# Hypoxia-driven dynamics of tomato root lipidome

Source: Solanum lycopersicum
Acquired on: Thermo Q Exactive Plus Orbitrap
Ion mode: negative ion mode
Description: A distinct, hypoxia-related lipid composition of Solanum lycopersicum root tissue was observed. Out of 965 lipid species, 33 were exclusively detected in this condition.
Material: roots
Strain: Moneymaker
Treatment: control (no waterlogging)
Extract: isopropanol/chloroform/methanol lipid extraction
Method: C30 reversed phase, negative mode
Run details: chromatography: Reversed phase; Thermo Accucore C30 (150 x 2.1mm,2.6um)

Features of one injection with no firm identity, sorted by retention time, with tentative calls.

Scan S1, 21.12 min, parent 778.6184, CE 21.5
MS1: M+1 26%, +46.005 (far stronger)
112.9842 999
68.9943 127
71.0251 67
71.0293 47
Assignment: Best ion formula, uncertain: C44H85NNaO8-. This ion alone may not settle the call.

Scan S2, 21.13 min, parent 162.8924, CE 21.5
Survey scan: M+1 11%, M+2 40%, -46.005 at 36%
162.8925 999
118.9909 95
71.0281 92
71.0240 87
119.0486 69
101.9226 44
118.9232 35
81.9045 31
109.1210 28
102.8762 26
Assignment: Reads as inorganic or metal-containing ion. A better scan would help confirm this. Estimated probability 0.78.

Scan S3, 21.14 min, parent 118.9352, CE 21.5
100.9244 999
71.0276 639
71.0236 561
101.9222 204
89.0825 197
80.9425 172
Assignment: Reads as inorganic or metal-containing ion. Estimated probability 0.80. The spectrum may be mixed.
